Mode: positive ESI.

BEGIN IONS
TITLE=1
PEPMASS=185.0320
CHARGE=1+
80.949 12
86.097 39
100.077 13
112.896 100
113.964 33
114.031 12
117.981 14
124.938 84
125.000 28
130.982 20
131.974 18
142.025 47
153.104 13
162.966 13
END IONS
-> No annotation. Eluted at 0.4 min.

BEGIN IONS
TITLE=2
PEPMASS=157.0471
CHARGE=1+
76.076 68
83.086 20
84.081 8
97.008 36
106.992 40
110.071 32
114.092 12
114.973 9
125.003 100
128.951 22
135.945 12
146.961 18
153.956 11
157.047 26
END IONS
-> No confident match or formula. Eluted at 0.5 min.

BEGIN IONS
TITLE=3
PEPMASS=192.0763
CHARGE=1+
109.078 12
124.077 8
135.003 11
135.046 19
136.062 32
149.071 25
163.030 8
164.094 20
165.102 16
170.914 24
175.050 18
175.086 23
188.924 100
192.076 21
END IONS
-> Composition C9H10N3O2+; not identified further. This scan alone may not settle the call. Much of the strong signal is not assigned to this ion. Eluted at 0.5 min.

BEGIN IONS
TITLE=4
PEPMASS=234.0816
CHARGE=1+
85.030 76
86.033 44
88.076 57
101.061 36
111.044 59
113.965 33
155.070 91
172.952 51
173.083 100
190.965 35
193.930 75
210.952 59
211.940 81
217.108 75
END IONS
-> By mass alone: 88.076 C4H10NO+, 85.030 C4H5O2+. Eluted at 0.6 min.

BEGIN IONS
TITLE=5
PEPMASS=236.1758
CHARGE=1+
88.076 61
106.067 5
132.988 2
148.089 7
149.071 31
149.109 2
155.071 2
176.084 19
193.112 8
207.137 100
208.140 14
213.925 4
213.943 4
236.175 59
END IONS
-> By mass alone: 88.076 C4H10NO+. Candidate ion formulas, none certain: C13H22N3O+ 0.31. Eluted at 0.5 min.

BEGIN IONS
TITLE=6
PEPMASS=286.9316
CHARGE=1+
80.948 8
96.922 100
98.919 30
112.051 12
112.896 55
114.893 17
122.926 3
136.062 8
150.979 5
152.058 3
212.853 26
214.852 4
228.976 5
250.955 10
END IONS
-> Reads as inorganic or metal-containing ion. (p = 0.80). Eluted at 0.4 min.

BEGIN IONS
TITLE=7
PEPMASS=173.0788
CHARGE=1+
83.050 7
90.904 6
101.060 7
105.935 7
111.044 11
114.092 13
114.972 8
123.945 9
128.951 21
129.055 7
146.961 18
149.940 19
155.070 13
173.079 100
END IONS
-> Reads as inorganic or metal-containing ion. This scan alone may not settle the call. (p = 0.58). Eluted at 0.5 min.

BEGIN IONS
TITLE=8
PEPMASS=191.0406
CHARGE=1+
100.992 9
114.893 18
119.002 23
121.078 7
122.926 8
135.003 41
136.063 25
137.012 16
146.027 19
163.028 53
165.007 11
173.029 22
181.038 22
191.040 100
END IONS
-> Precursor loses H2O to 173.029. Eluted at 0.4 min.

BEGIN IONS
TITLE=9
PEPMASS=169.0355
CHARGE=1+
98.035 3 C3H4N3O+ (C2HNO2 lost)
98.060 4
112.896 9
116.967 3
120.081 4
126.030 13 C4H4N3O2+ (HNCO lost)
130.982 8
141.041 30 C4H5N4O2+ (CO lost)
144.997 12
146.000 3
146.996 3
151.089 3
152.009 7
169.036 100 C5H5N4O3+ precursor
END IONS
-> [M+H]+ of C5H4N4O3; a weak lead is Uric acid, O=c1[nH]c(=O)c2[nH]c(O)nc2[nH]1 or something close to it. This scan alone may not settle the call. (p = 0.57). Eluted at 0.6 min.
Chance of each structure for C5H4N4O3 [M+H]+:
  Uric acid, O=c1[nH]c(=O)c2[nH]c(O)nc2[nH]1, p=43%
  2,4-dihydro-1H-pyrazolo[4,3-d]pyrimidine-3,5,7-trione, O=c1[nH]c(=O)c2[nH][nH]c(=O)c2[nH]1, p=3%
  not listed, p=54%

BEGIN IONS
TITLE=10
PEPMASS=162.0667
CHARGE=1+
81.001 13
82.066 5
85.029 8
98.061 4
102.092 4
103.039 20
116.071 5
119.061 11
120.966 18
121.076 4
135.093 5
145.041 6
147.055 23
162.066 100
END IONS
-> Likely formula C8H7N3O ([M+H]+, ion C8H8N3O+). Eluted at 0.5 min.

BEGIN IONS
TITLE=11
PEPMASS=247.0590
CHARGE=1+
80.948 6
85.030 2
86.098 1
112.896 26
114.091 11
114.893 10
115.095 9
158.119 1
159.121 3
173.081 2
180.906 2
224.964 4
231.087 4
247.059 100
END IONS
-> Ion formula probably C9H12KN4O2+. This ion alone may not settle the call. Eluted at 0.5 min.

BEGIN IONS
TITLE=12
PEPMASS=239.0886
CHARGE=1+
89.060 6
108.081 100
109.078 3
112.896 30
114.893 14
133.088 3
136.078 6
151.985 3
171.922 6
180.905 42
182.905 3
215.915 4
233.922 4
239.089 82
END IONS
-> Ion formula probably C10H16NaO5+. This spectrum alone may not be enough to confirm it. Much of the strong signal is not assigned to this ion. Eluted at 0.5 min.

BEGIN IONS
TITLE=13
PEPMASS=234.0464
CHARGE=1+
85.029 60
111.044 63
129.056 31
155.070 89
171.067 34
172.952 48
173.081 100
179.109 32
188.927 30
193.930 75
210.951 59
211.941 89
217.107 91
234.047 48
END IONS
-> Not annotated. Eluted at 0.6 min.

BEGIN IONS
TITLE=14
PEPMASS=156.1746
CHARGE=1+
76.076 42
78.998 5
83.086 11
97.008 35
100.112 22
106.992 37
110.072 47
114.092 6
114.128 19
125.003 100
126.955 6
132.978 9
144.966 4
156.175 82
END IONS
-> Composition C10H22N+; not identified further. Much of the strong signal is not assigned to this ion. Eluted at 0.6 min.

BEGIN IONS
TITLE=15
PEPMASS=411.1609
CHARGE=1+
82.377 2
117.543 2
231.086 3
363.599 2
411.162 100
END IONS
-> Composition C18H28NaO9+; not identified further. This ion alone may not settle the call. Eluted at 0.7 min.

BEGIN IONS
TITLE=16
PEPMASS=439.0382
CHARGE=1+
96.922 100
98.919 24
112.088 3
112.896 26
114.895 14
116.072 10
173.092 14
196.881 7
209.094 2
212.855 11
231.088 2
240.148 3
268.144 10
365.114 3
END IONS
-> Reads as inorganic or metal-containing ion. (p = 0.80). Eluted at 0.5 min.

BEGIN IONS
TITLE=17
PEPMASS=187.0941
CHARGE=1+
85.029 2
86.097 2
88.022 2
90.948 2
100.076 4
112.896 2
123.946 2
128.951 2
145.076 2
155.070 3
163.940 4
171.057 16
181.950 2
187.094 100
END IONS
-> Reads as inorganic or metal-containing ion. This scan alone may not settle the call. (p = 0.78). Eluted at 0.6 min.

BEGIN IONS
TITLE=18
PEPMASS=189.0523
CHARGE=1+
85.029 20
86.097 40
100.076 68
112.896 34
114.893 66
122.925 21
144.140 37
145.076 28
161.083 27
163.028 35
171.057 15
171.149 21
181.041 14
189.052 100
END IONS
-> By mass alone: 85.029 C4H5O2+. Eluted at 0.5 min.

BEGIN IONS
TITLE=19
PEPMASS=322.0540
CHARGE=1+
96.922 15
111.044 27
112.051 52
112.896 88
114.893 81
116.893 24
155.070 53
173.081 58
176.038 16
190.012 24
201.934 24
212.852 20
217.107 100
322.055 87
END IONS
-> Reads as inorganic or metal-containing ion. (p = 0.80). Eluted at 0.4 min.

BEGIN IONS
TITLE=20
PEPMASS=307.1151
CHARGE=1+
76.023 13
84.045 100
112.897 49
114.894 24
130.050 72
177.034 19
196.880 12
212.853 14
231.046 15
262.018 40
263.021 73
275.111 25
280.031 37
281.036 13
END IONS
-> By mass alone: 130.050 C5H8NO3+, 84.045 C4H6NO+. Possible markers: 84.045 (glutamate or glutamine fragment). Eluted at 0.7 min.

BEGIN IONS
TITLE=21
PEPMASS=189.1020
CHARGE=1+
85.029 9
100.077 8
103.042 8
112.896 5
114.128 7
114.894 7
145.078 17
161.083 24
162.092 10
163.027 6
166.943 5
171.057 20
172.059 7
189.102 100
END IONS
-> Likely formula C11H12N2O ([M+H]+, ion C11H13N2O+). Eluted at 0.6 min.

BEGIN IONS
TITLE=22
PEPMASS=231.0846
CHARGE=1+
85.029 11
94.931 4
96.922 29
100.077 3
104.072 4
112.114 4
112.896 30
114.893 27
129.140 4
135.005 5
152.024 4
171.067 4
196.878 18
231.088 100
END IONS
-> No confident match or formula. Eluted at 0.4 min.

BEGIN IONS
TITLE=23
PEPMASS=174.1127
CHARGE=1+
84.045 4 C4H6NO+ (C4H10O2 lost)
84.960 3
100.076 22 C5H10NO+ (C3H6O2 lost)
112.076 2 C6H10NO+ (C2H6O2 lost)
112.087 2
114.092 31 C6H12NO+ (C2H4O2 lost)
115.100 10
116.071 20 C5H10NO2+ (C3H6O lost)
130.086 3 C6H12NO2+ (C2H4O lost)
130.097 8
146.081 3 C6H12NO3+ (C2H4 lost)
158.092 7
165.007 3
174.112 100 C8H16NO3+ precursor
END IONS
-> Likely formula C8H15NO3 ([M+H]+, ion C8H16NO3+). (p = 0.72). Eluted at 0.4 min.
Chance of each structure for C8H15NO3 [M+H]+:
  CC(=O)CC(C)NC(C)C(=O)O, p=13%
  not listed, p=87%

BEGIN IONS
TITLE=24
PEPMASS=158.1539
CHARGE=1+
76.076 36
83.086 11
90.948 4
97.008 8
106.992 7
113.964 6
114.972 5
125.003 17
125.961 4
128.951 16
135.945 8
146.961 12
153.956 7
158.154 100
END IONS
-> Likely formula C9H19NO ([M+H]+, ion C9H20NO+). Eluted at 0.6 min.

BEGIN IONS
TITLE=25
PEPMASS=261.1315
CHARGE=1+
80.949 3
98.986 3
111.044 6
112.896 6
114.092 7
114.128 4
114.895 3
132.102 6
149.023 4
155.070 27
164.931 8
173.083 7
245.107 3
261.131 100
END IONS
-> By mass alone: 114.128 C7H16N+. Eluted at 0.6 min.

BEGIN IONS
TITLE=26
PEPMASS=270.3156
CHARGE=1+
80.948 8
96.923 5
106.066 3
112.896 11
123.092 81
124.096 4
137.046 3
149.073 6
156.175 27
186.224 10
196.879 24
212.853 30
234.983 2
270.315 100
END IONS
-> Ion formula probably C18H40N+. This scan alone may not settle the call. Much of the strong signal is not assigned to this ion. Eluted at 0.5 min.

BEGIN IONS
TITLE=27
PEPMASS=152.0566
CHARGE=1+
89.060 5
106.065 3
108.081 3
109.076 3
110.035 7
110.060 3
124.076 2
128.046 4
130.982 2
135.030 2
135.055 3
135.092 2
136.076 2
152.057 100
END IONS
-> Composition C5H6N5O+; not identified further. Eluted at 0.5 min.

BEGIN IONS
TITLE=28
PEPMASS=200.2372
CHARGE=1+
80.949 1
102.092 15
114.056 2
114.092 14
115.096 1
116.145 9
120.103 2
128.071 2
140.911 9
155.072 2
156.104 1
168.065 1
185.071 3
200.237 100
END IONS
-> Ion formula probably C13H30N+. Eluted at 0.5 min.

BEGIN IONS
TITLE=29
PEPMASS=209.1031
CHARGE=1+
106.065 2
134.047 2
147.055 4
149.071 25 C8H9N2O+ (CH4N2O lost)
150.074 2
160.063 2
175.050 10
175.086 29
178.097 2
192.077 100 C9H10N3O2+ (NH3 lost)
193.080 11
193.097 36
194.100 2
209.103 4 C9H13N4O2+ precursor
END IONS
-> Likely formula C9H12N4O2 ([M+H]+, ion C9H13N4O2+). (p = 0.72). Eluted at 0.6 min.
Chance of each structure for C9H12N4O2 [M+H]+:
  [3-(carbamoylamino)-4-methylphenyl]urea, Cc1ccc(NC(N)=O)cc1NC(N)=O, p=41%
  [3-(carbamoylamino)-2-methylphenyl]urea, Cc1c(NC(N)=O)cccc1NC(N)=O, p=3%
  not listed, p=56%

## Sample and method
Species: Homo sapiens
Acquired on: Q Exactive
Study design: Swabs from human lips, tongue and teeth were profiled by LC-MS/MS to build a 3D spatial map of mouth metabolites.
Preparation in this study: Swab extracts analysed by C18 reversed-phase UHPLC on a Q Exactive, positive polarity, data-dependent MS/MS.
Material: mouth swab
Method: C18 RP-UHPLC, Q Exactive, positive mode
Study: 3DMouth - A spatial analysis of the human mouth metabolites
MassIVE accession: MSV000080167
